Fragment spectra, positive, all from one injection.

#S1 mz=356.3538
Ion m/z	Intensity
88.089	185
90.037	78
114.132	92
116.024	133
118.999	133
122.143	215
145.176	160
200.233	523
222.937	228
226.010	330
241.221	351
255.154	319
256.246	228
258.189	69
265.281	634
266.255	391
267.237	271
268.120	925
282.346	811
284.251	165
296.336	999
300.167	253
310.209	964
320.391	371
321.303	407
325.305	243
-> Tentative composition C22H46NO2+. Some main peaks are unassigned, so the spectrum may be mixed. Retention 7.5 min.

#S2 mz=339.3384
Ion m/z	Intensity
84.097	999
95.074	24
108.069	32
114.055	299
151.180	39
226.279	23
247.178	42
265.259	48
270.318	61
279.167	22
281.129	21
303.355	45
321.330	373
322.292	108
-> Tentative composition C21H43N2O+. A better scan would help confirm this. Some main peaks are unassigned, so the spectrum may be mixed. Retention 7.1 min.

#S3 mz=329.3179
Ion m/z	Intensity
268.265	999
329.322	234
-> The ion is C19H41N2O2+. A better scan would help confirm this. Retention 7.2 min.
Annotated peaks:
  268.265 = C17H34NO+ (loss of C2H7NO)
Possible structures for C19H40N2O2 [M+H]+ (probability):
  N,N-dimethyl-3-(tetradecanoylamino)propan-1-amine oxide, CCCCCCCCCCCCCC(=O)NCCC[N+](C)(C)[O-] 0.25
  other 0.75

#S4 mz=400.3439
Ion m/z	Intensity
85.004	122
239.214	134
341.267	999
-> The ion is C23H46NO4+. Retention 7.4 min.

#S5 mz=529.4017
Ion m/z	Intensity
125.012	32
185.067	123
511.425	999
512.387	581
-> Tentative composition C32H53N2O4+. A better scan would help confirm this. Some main peaks are unassigned, so the spectrum may be mixed. Retention 7.7 min.

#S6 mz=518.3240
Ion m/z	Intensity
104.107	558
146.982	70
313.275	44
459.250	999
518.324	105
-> Probably LPC 16:0, C24H50NO7P, as [M+Na]+. Retention 7.7 min.
Annotated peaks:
  518.324 = precursor
  459.250 = C21H41NaO7P+ (loss of C3H9N)
  313.275 = C19H37O3+
  146.982 = C2H5NaO4P+
  104.107 = C5H14NO+

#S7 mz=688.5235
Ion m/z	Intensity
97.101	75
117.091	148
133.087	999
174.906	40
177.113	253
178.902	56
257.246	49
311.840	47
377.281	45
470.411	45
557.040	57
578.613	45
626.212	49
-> [M+NH4]+ of C34H70O12; a weak lead is CCCCCCCCCCCCOCCOCCOCCOCCOCCOCCOCCOCCOCCOCCOCCO or something close to it. Likely class: Organooxygen compounds. Retention 7.1 min.
Annotated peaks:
  177.113 = C8H17O4+
  133.087 = C6H13O3+
  117.091 = C6H13O2+
  97.101 = C7H13+
Possible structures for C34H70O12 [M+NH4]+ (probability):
  CCCCCCCCCCCCOCCOCCOCCOCCOCCOCCOCCOCCOCCOCCOCCO 0.66
  other 0.34

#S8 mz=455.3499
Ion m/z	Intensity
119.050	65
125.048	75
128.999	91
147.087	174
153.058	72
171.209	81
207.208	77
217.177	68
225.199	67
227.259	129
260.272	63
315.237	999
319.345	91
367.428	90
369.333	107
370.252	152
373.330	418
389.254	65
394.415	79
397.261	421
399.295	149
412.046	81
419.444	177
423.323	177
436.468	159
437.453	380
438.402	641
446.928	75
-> Tentative composition C25H47N2O5+. A better scan would help confirm this. Some main peaks are unassigned, so the spectrum may be mixed. Retention 7.2 min.

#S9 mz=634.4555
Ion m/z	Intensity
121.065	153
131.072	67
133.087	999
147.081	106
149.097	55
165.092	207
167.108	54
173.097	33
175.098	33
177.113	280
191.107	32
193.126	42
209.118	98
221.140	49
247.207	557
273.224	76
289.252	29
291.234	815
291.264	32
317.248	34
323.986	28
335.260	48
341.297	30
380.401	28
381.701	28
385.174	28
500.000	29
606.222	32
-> [M+NH4]+ of C33H60O10; best candidate, uncertain: Nonoxynol-9, CCCCCCCCCc1ccc(OCCOCCOCCOCCOCCOCCOCCOCCOCCO)cc1. Likely class: Phenol ethers. Retention 7.3 min.
Annotated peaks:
  335.260 = C21H35O3+
  291.234 = C19H31O2+
  273.224 = C19H29O+
  247.207 = C17H27O+
  221.140 = C10H21O5+
  209.118 = C12H17O3+
  177.113 = C8H17O4+
  167.108 = C10H15O2+
  165.092 = C10H13O2+
  149.097 = C10H13O+
  147.081 = C10H11O+
  133.087 = C6H13O3+
  131.072 = C6H11O3+
  121.065 = C8H9O+
Possible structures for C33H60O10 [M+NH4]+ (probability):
  Nonoxynol-9, CCCCCCCCCc1ccc(OCCOCCOCCOCCOCCOCCOCCOCCOCCO)cc1 0.51
  CCC(C)CCC(CC)c1ccc(OCCOCCOCCOCCOCCOCCOCCOCCOCCO)cc1 0.07
  CCC(C)CC(C)(CC)c1ccc(OCCOCCOCCOCCOCCOCCOCCOCCOCCO)cc1 0.06
  CCCCCCC(C)(C)c1ccc(OCCOCCOCCOCCOCCOCCOCCOCCOCCO)cc1 0.05
  other 0.31

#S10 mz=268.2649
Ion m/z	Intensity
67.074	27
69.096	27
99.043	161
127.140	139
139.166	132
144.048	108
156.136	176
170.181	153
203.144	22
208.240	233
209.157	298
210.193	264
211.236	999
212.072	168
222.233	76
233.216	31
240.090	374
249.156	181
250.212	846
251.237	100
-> Tentative composition C17H34NO+. A better scan would help confirm this. Some main peaks are unassigned, so the spectrum may be mixed. Retention 7.5 min.

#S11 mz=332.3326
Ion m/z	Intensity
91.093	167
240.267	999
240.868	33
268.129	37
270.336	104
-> Tentative composition C23H42N+. Retention 7.7 min.

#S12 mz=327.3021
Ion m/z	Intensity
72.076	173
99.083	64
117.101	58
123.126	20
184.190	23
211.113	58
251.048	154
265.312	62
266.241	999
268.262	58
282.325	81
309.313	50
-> Tentative composition C19H39N2O2+. A better scan would help confirm this. Some main peaks are unassigned, so the spectrum may be mixed. Retention 7.1 min.

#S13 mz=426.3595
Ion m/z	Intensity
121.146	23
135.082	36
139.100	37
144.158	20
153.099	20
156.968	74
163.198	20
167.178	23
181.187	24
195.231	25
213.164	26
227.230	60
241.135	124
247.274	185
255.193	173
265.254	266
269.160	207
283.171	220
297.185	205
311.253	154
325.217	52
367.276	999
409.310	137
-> Tentative composition C25H48NO4+. Some main peaks are unassigned, so the spectrum may be mixed. Retention 7.6 min.

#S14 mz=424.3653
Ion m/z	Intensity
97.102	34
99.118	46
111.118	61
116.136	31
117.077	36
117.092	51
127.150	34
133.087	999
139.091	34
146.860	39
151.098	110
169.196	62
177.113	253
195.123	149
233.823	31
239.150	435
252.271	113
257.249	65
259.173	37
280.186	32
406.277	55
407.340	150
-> [M+NH4]+ of C22H46O6; probably Laureth-5, CCCCCCCCCCCCOCCOCCOCCOCCOCCO or a near isomer. Likely class: Organooxygen compounds. Retention 7.7 min.
Annotated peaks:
  239.150 = C10H23O6+ (loss of C12H27N)
  195.123 = C8H19O5+
  169.196 = C12H25+
  151.098 = C6H15O4+
  117.092 = C6H13O2+
  111.118 = C8H15+
  99.118 = C7H15+
Possible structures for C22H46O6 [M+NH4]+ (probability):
  Laureth-5, CCCCCCCCCCCCOCCOCCOCCOCCOCCO 0.76
  other 0.24

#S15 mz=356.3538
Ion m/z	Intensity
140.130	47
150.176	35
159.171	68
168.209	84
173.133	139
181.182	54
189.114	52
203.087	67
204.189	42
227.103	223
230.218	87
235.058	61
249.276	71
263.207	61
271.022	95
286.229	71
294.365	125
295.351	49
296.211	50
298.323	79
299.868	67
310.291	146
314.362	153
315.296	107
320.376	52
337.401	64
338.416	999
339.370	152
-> Tentative composition C22H46NO2+. Some main peaks are unassigned, so the spectrum may be mixed. Retention 7.2 min.

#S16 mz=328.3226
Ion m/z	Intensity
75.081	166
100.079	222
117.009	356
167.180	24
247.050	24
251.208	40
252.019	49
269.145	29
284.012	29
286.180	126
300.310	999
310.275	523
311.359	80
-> Tentative composition C20H42NO2+. Some main peaks are unassigned, so the spectrum may be mixed. Retention 7.3 min.

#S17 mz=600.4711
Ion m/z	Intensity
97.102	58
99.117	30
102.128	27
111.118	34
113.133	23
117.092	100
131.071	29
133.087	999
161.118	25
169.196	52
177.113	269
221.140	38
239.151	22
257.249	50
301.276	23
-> [M+NH4]+ of C30H62O10; probably Polidocanol, CCCCCCCCCCCCOCCOCCOCCOCCOCCOCCOCCOCCOCCO or a near isomer. Likely class: Organooxygen compounds. Retention 7.3 min.
Annotated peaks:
  257.249 = C16H33O2+
  177.113 = C8H17O4+
  169.196 = C12H25+
  133.087 = C6H13O3+
  117.092 = C6H13O2+
  97.102 = C7H13+
Possible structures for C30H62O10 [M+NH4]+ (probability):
  Polidocanol, CCCCCCCCCCCCOCCOCCOCCOCCOCCOCCOCCOCCOCCO 0.76
  other 0.24

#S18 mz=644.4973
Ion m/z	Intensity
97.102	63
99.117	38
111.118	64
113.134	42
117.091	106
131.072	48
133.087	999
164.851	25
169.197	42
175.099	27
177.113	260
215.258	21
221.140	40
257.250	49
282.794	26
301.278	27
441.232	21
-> [M+NH4]+ of C32H66O11; a weak lead is CCCCCCCCCCCCOCCOCCOCCOCCOCCOCCOCCOCCOCCOCCO or something close to it. Retention 7.2 min.
Annotated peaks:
  177.113 = C8H17O4+
  169.197 = C12H25+
  133.087 = C6H13O3+
  131.072 = C6H11O3+
  117.091 = C6H13O2+
  113.134 = C8H17+
  111.118 = C8H15+
  97.102 = C7H13+
Possible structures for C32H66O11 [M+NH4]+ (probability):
  CCCCCCCCCCCCOCCOCCOCCOCCOCCOCCOCCOCCOCCOCCO 0.69
  other 0.31

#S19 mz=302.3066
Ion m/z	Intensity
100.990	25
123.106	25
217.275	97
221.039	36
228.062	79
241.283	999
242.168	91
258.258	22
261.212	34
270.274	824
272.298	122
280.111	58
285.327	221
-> The ion is C18H40NO2+. Some main peaks are unassigned, so the spectrum may be mixed. Retention 7.3 min.

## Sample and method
Organism or sample type: Homo sapiens
Instrument: LTQ Orbitrap Velos
Preparation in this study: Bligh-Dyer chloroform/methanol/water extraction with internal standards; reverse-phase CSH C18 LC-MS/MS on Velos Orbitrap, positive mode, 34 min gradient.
Sample: treatment: viral protein orf6 plasmid; material: cells; strain: HEK293T; time: 48 h
Dataset: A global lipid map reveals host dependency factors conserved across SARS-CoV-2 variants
